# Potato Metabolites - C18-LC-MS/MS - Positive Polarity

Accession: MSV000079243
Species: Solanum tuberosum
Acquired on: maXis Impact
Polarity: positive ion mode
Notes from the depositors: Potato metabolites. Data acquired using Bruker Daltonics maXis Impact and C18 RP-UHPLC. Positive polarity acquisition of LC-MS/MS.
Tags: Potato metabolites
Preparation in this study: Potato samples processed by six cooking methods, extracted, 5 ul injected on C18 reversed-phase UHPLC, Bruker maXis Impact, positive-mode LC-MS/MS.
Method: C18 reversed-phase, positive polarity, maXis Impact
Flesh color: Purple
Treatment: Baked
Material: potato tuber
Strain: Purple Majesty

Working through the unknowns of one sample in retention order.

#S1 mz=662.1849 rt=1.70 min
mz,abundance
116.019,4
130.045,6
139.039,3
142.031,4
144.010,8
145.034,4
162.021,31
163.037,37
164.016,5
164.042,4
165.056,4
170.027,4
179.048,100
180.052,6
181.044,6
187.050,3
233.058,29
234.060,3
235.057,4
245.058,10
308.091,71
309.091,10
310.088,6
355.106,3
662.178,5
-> Likely formula C26H35N3O15S ([M+H]+, ion C26H36N3O15S+). Class: Carboxylic acids and derivatives. Estimated probability 0.89.
Peaks:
662.178 = C26H36N3O15S+ (precursor)
181.044 = C4H9N2O6+
170.027 = C7H8NO2S+
165.056 = C9H9O3+
164.016 = C8H6NOS+
162.021 = C5H8NO3S+
144.010 = C5H6NO2S+
142.031 = C6H8NOS+

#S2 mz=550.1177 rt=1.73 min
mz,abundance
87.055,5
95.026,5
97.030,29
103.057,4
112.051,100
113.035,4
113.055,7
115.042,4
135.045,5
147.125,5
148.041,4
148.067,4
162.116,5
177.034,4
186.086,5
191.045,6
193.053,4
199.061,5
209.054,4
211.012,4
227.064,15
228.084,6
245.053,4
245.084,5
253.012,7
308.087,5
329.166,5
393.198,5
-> Likely formula C18H24N5O13P ([M+H]+, ion C18H25N5O13P+). Estimated probability 0.72.
Chance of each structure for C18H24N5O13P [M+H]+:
Nc1ccn(C2OC(CO)C(OP(=O)(O)OCC3OC(n4ccc(=O)[nH]c4=O)C(O)C3O)C2O)c(=O)n1: 22%
Nc1ccn(C2OC(COP(=O)(O)OC3C(CO)OC(n4ccc(=O)[nH]c4=O)C3O)C(O)C2O)c(=O)n1: 19%
Nc1ccn(C2OC(COP(=O)(O)OC3C(O)C(CO)OC3n3ccc(=O)[nH]c3=O)C(O)C2O)c(=O)n1: 8%
Nc1ccn(C2OC(CO)C(C(OP(=O)(O)O)C3OC(n4ccc(=O)[nH]c4=O)C(O)C3O)C2O)c(=O)n1: 6%
Nc1ccn(C2OC(CC3(CO)OC(n4ccc(=O)[nH]c4=O)C(O)C3OP(=O)(O)O)C(O)C2O)c(=O)n1: 6%
not listed: 39%
Peaks:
191.045 = C9H7N2O3+
186.086 = C7H12N3O3+
135.045 = C8H7O2+
87.055 = C3H7N2O+

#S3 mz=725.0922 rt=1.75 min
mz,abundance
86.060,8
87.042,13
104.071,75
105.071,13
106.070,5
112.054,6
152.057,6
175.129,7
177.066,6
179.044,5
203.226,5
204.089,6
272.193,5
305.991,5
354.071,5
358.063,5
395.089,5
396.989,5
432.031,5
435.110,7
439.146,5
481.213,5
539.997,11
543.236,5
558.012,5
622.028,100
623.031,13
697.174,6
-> Low-mass fragments fit 105.071 C8H9+, 104.071 C4H10NO2+, 86.060 C4H8NO+. Formula: undetermined. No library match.

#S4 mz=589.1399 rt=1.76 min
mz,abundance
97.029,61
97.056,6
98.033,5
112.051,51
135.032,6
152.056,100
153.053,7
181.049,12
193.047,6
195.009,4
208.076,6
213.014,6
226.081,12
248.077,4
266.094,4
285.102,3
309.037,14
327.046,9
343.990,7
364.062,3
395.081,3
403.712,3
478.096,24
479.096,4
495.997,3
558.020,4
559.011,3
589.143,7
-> [M+H]+ of C19H25N8O12P; a weak lead is Nc1ccn(C2OC(COP(=O)(O)OC3C(CO)OC(n4cnc5c(=O)[nH]c(N)nc54)C3O)C(O)C2O)c(=O)n1 or something close to it. Estimated probability 0.52.
Chance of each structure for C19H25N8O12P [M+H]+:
Nc1ccn(C2OC(COP(=O)(O)OC3C(CO)OC(n4cnc5c(=O)[nH]c(N)nc54)C3O)C(O)C2O)c(=O)n1: 14%
N=c1ccn(C2OC(CO)C(O)C2OP(=O)(O)OCC2OC(n3cnc4c(O)nc(=N)[nH]c43)C(O)C2O)c(O)n1: 12%
Nc1ccn(C2OC(CO)C(OP(=O)(O)OCC3OC(n4cnc5c(=O)[nH]c(N)nc54)C(O)C3O)C2O)c(=O)n1: 6%
not listed: 68%
Peaks:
589.143 = C19H26N8O12P+ (precursor)
97.029 = C5H5O2+

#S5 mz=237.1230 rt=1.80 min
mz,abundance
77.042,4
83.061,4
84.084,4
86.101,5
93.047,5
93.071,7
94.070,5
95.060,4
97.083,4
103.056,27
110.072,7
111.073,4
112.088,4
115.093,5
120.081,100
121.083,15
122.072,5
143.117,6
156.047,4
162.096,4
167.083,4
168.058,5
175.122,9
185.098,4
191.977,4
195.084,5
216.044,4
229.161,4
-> Likely formula C12H16N2O3 ([M+H]+, ion C12H17N2O3+). Class: Carboxylic acids and derivatives. Estimated probability 0.86.
Peaks:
175.122 = C11H15N2+
93.071 = C7H9+

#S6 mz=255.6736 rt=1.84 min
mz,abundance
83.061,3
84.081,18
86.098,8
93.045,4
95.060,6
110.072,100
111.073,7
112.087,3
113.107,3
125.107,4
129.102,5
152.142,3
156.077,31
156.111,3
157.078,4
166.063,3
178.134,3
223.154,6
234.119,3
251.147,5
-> Formula: undetermined. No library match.

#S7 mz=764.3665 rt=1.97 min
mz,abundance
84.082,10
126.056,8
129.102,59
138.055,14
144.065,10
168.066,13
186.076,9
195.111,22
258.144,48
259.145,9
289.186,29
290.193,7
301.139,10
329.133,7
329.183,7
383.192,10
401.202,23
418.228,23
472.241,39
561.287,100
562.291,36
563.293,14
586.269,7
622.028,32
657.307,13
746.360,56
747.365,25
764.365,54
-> [M+H]+ of C31H53N7O15; a weak lead is CC(=O)NC1C(O)OC(CO)C(O)C1OC(C)C(=O)NC(C)C(=O)NC(CCC(=O)NC(CCCCN)C(=O)NC(C)C(=O)NC(C)C(=O)O)C(=O)O or something close to it. Class: Polypeptides. Estimated probability 0.53.
Chance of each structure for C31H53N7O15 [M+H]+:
CC(=O)NC1C(O)OC(CO)C(O)C1OC(C)C(=O)NC(C)C(=O)NC(CCC(=O)NC(CCCCN)C(=O)NC(C)C(=O)NC(C)C(=O)O)C(=O)O: 42%
not listed: 58%
Peaks:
764.365 = C31H54N7O15+ (precursor)
746.360 = C31H52N7O14+
657.307 = C28H45N6O12+
290.193 = C10H24N7O3+
289.186 = C12H25N4O4+
168.066 = C8H10NO3+
144.065 = C6H10NO3+
138.055 = C7H8NO2+
126.056 = C6H8NO2+
84.082 = C5H10N+

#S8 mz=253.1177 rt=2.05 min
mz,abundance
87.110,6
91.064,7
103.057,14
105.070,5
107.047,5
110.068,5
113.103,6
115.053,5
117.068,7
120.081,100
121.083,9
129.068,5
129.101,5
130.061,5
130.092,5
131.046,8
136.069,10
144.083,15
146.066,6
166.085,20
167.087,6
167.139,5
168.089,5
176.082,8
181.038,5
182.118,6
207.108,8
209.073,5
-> Likely formula C12H16N2O4 ([M+H]+, ion C12H17N2O4+). Class: Carboxylic acids and derivatives. Estimated probability 0.86.
Peaks:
182.118 = C10H16NO2+
166.085 = C9H12NO2+
131.046 = C4H7N2O3+
115.053 = C9H7+
105.070 = C8H9+

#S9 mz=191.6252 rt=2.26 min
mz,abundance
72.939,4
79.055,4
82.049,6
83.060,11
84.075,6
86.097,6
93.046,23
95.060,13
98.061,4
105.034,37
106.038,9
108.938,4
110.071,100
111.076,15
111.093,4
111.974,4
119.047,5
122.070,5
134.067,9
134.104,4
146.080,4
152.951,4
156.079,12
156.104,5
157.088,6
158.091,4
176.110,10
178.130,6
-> Formula: undetermined. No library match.

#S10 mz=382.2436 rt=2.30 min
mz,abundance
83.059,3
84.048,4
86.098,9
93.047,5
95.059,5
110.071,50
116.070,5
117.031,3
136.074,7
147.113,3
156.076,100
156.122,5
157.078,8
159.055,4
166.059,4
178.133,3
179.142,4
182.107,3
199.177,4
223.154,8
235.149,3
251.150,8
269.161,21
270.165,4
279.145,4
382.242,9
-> [M+H]+ of C18H31N5O4; a weak lead is CCC(C)C(NC(=O)C(N)CC(C)C)C(=O)NC(Cc1cnc[nH]1)C(=O)O or something close to it. Class: Polypeptides. Estimated probability 0.52.
Peaks:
382.242 = C18H32N5O4+ (precursor)
279.145 = C13H19N4O3+
269.161 = C12H21N4O3+
251.150 = C12H19N4O2+
223.154 = C11H19N4O+
156.076 = C6H10N3O2+
116.070 = C5H10NO2+
110.071 = C5H8N3+
86.098 = C5H12N+

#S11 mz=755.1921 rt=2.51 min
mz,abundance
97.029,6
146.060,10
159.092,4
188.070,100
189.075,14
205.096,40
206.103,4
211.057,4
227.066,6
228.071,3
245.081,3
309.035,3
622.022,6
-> Low-mass fragments fit 97.029 C5H5O2+. Formula candidates: C35H35N2O17+ 0.09; C23H39N4O24+ 0.08. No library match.

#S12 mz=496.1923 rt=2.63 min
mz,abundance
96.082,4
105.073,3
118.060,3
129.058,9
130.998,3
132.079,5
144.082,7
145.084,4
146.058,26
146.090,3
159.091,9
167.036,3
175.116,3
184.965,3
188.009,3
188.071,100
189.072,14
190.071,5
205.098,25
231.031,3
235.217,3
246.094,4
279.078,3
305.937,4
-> Likely formula C22H29N3O10 ([M+H]+, ion C22H30N3O10+). Estimated probability 0.82.
Peaks:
205.098 = C11H13N2O2+
190.071 = C7H12NO5+
188.071 = C11H10NO2+
159.091 = C10H11N2+
144.082 = C10H10N+
132.079 = C9H10N+

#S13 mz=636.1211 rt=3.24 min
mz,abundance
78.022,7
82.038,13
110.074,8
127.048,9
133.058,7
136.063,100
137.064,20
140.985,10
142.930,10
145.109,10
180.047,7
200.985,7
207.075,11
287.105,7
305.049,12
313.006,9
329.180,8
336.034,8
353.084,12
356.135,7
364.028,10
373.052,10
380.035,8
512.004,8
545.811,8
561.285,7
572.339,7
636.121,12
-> Ion formula probably C20H28N7O13P2+. Estimated probability 0.58.
Chance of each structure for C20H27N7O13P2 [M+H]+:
Cc1cn(C2CC(O)C(COP(=O)(O)OC3CC(n4cnc5c(N)ncnc54)OC3COP(=O)(O)O)O2)c(=O)[nH]c1=O: 39%
not listed: 61%
Peaks:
636.121 = C20H28N7O13P2+ (precursor)
145.109 = C5H13N4O+

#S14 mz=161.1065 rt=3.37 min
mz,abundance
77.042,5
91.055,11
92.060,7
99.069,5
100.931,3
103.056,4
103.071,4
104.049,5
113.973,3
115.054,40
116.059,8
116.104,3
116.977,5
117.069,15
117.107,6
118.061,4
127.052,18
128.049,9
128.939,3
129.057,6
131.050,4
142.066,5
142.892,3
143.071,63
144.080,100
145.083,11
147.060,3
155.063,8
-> Likely Tryptamine, NCCc1c[nH]c2ccccc12 (C10H12N2, [M+H]+). Estimated probability 0.81.
Chance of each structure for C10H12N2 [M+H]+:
Tryptamine, NCCc1c[nH]c2ccccc12: 81%
not listed: 19%
Peaks:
144.080 = C10H10N+
117.069 = C9H9+
115.054 = C9H7+
104.049 = C7H6N+
91.055 = C7H7+

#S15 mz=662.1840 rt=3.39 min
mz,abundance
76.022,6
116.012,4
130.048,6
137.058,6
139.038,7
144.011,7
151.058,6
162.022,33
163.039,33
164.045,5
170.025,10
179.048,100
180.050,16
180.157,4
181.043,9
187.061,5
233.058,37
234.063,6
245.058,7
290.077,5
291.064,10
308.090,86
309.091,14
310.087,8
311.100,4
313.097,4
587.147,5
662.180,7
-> Likely formula C26H35N3O15S ([M+H]+, ion C26H36N3O15S+). Class: Carboxylic acids and derivatives. Estimated probability 0.88.
Peaks:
662.180 = C26H36N3O15S+ (precursor)
587.147 = C25H31O14S+
290.077 = C13H12N3O5+
187.061 = C8H11O5+
181.043 = C8H9N2OS+
164.045 = C7H6N3O2+
163.039 = C9H7O3+
162.022 = C5H8NO3S+
151.058 = C9H11S+
144.011 = C5H6NO2S+
76.022 = C2H6NS+

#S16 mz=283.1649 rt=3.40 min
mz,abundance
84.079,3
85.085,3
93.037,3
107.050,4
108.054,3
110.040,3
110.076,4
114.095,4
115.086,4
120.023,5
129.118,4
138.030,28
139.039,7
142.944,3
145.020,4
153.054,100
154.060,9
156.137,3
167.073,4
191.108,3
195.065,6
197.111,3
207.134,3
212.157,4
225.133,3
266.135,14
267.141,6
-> Likely formula C14H22N2O4 ([M+H]+, ion C14H23N2O4+). This scan alone may not settle the call. Estimated probability 0.88.
Peaks:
195.065 = C10H11O4+
153.054 = C8H9O3+
139.039 = C7H7O3+
115.086 = C5H11N2O+
107.050 = C7H7O+

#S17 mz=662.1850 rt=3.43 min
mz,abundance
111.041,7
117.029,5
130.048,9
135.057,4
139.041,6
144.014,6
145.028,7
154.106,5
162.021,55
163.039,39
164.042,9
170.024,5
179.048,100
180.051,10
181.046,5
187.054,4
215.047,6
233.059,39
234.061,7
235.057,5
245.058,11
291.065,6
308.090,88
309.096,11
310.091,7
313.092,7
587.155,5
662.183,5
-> Likely formula C26H35N3O15S ([M+H]+, ion C26H36N3O15S+). Class: Carboxylic acids and derivatives. Estimated probability 0.88.
Peaks:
662.183 = C26H36N3O15S+ (precursor)
587.155 = C24H31N2O13S+
215.047 = C8H11N2O3S+
181.046 = C4H9N2O6+
163.039 = C9H7O3+
162.021 = C5H8NO3S+
145.028 = C9H5O2+
144.014 = CH6NO7+
117.029 = C3H5N2O3+

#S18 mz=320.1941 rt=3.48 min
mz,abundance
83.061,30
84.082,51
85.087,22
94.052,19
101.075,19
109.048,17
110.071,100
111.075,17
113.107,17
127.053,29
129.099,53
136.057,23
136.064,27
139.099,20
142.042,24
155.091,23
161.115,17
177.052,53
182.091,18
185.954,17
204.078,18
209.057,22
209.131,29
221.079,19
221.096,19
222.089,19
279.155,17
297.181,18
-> Low-mass fragments fit 113.107 C6H13N2+, 84.082 C5H10N+, 83.061 C4H7N2+. Commonly read as 84.082 (lysine or pipecolate immonium), though other structures fit. Formula: undetermined. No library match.

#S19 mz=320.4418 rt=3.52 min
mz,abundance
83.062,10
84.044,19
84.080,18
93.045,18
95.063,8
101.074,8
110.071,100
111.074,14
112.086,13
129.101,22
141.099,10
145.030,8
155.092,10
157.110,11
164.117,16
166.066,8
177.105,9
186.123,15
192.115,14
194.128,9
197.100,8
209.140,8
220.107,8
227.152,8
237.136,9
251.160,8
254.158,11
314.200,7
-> Low-mass fragments fit 84.080 C5H10N+, 84.044 C4H6NO+, 83.062 C4H7N2+. Commonly read as 84.080 (lysine or pipecolate immonium), 84.044 (glutamate or glutamine fragment), though other structures fit. Formula: undetermined. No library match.
